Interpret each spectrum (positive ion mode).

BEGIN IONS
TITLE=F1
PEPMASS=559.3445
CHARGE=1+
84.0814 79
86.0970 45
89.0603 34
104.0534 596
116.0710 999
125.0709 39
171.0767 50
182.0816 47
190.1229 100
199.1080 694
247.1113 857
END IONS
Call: Small ions: 171.0767 C7H11N2O3+, 116.0710 C5H10NO2+, 84.0814 C5H10N+. tR 309 s.

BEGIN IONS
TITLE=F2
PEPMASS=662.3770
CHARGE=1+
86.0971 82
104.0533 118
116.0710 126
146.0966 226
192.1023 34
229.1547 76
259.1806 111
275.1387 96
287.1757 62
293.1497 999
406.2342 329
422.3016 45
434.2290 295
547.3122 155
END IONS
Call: Small ions: 146.0966 C10H12N+, 116.0710 C5H10NO2+, 86.0971 C5H12N+. tR 327 s.

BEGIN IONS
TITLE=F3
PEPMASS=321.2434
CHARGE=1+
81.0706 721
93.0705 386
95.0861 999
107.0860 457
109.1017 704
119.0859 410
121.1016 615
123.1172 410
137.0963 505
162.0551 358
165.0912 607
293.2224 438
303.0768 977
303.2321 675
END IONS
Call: Small ions: 123.1172 C9H15+, 121.1016 C9H13+, 119.0859 C9H11+, 109.1017 C8H13+, 107.0860 C8H11+, 95.0861 C7H11+, 93.0705 C7H9+, 81.0706 C6H9+. tR 331 s.

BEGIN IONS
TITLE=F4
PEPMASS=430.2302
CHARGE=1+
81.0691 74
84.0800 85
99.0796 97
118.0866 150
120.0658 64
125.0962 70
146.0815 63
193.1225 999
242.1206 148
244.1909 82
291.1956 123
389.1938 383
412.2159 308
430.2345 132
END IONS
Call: Small ions: 146.0815 C6H12NO3+, 120.0658 C4H10NO3+, 118.0866 C5H12NO2+. tR 337 s.

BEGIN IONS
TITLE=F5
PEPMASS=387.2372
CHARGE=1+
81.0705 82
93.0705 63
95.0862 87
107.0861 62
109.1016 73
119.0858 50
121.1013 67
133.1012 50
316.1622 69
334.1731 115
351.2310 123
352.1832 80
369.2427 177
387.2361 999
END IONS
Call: Small ions: 133.1012 C10H13+, 121.1013 C9H13+, 119.0858 C9H11+, 109.1016 C8H13+, 107.0861 C8H11+, 95.0862 C7H11+, 93.0705 C7H9+, 81.0705 C6H9+. tR 343 s.

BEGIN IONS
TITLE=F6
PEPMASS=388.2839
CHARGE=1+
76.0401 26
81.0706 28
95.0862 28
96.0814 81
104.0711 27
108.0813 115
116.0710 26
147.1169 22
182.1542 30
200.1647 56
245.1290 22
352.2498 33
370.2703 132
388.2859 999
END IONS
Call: Small ions: 147.1169 C11H15+, 116.0710 C5H10NO2+, 108.0813 C7H10N+, 104.0711 C4H10NO2+, 96.0814 C6H10N+, 95.0862 C7H11+, 81.0706 C6H9+, 76.0401 C2H6NO2+. tR 346 s.

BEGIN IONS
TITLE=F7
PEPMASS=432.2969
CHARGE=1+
97.1017 132 C7H13+
102.0555 265 C4H8NO2+
120.0659 753 C4H10NO3+
125.0964 157 C8H13O+
128.0709 286 C6H10NO2+
146.0813 999 C6H12NO3+
204.1054 275
244.1364 183
293.2111 157
314.1420 123
318.1914 201 C15H28NO6+
414.2339 341
414.2880 180 C22H40NO6+ (loss of H2O)
432.2924 192 precursor
END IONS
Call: C22H42NO7+; most likely C22H41NO7 as [M+H]+. No structure assigned. Confidence 0.89. tR 346 s.

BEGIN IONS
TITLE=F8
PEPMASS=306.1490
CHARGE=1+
101.0602 21 C5H9O2+
107.0496 12 C7H7O+
121.0652 17 C8H9O+
184.1123 27 C13H14N+
186.0916 18 C12H12NO+
188.1072 12 C12H14NO+
200.1071 11
206.1906 88
212.1072 13 C14H14NO+ (loss of C6H6O)
220.1698 17
278.1541 20 C19H20NO+ (loss of CO)
288.1385 291 C20H18NO+ (loss of H2O)
306.1491 999 precursor
END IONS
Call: Best ion formula, uncertain: C20H20NO2+. Confidence 0.55. tR 381 s.

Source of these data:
Organism or sample type: Mus musculus
Mass spectrometer: Q Exactive
Study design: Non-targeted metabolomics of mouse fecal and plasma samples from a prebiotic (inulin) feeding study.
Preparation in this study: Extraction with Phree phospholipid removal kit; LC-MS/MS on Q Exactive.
Extract: Phree phospholipid removal kit
Treatment: inulin prebiotic
Material: feces
Study: Plasma and Fecal Samples
